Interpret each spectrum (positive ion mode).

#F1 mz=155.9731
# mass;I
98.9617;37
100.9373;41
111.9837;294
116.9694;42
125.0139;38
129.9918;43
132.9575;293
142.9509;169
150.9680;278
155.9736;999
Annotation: Reads as inorganic or metal-containing ion. Confidence 0.80. Elutes at 1.9 min.

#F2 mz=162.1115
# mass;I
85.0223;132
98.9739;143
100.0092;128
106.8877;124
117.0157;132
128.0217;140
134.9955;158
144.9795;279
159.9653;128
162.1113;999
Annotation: Reads as inorganic or metal-containing ion. A better scan would help confirm this. Confidence 0.77. Elutes at 1.9 min.

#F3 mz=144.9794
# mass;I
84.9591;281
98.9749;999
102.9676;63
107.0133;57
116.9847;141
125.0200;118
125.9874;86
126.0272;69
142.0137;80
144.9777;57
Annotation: Reads as inorganic or metal-containing ion. Confidence 0.80. Elutes at 1.9 min.

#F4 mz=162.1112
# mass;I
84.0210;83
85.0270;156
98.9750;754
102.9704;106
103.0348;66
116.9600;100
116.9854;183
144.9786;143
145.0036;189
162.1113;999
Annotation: Reads as inorganic or metal-containing ion. A better scan would help confirm this. Confidence 0.76. Elutes at 1.9 min.

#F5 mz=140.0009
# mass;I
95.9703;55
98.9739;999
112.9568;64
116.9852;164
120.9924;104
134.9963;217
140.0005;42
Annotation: Reads as inorganic or metal-containing ion. Confidence 0.80. Elutes at 1.9 min.

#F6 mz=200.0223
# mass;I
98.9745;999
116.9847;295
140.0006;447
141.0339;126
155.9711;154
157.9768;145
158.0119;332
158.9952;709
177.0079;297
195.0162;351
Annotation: Probably not a sample metabolite as such: calcium adduct ion, CaC6H10NO4+. Confidence 0.97. Elutes at 1.9 min.

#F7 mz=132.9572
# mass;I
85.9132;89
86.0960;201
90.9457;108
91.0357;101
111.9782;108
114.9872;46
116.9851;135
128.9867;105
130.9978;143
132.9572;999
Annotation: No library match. Formula: undetermined. Mass differences fit C2H2O to 90.9457. Elutes at 1.9 min.

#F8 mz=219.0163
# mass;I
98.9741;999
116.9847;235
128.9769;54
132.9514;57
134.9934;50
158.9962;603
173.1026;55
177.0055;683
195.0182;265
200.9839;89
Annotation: Reads as metal adduct ion. Confidence 0.79. Elutes at 1.9 min.

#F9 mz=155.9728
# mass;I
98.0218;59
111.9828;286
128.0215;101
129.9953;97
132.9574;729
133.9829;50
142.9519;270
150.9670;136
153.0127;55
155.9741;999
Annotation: Reads as inorganic or metal-containing ion. Confidence 0.80. Elutes at 1.9 min.

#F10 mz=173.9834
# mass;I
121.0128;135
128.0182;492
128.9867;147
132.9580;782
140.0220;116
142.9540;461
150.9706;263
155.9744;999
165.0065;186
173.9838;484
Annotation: Reads as inorganic or metal-containing ion. Confidence 0.80. Elutes at 2.0 min.

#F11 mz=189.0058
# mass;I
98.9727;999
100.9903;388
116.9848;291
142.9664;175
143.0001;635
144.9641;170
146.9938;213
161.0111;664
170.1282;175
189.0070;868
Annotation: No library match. Tentative formulas, best first: C6H6ClN2O3+ (score 0.57, explains 47%). Top candidate: [M+H]+ of C6H5ClN2O3. Under C6H6ClN2O3+: main product ions: 161.0111 C5H6ClN2O2+, 146.9938 C4H4ClN2O2+, 143.0001 C5H4ClN2O+, 116.9848 C3H2ClN2O+, 100.9903 C3H2ClN2+, 98.9727 C3ClN2+. Mass differences fit CO to 161.0111, C2H2O to 146.9938, CH2O2 to 143.0001. Elutes at 1.9 min.

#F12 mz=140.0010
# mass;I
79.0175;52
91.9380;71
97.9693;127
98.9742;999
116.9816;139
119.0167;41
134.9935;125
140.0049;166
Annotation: Reads as inorganic or metal-containing ion. Confidence 0.80. Elutes at 1.9 min.

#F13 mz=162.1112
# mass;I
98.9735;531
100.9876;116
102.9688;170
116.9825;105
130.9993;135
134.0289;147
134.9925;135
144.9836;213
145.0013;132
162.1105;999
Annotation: Reads as inorganic or metal-containing ion. A better scan would help confirm this. Confidence 0.78. Elutes at 1.9 min.

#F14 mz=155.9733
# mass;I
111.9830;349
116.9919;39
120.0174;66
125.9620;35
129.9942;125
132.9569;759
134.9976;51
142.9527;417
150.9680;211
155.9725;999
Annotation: Reads as inorganic or metal-containing ion. Confidence 0.80. Elutes at 1.9 min.

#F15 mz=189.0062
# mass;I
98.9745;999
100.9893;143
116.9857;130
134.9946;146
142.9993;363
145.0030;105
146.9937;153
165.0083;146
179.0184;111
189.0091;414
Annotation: Ion formula probably C6H6ClN2O3+. A better scan would help confirm this. Confidence 0.73. Elutes at 1.9 min.
Peaks:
  146.9937 C4H4ClN2O2+ (C2H2O lost)
  142.9993 C5H4ClN2O+ (CH2O2 lost)
  134.9946 C3H4ClN2O2+ (C3H2O lost)
  100.9893 C3H2ClN2+ (C3H4O3 lost)
  98.9745 C3ClN2+ (C3H6O3 lost)

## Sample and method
Organism: Mus musculus
Mass spectrometer: maXis
This injection: health: autism spectrum disorder model
Dataset: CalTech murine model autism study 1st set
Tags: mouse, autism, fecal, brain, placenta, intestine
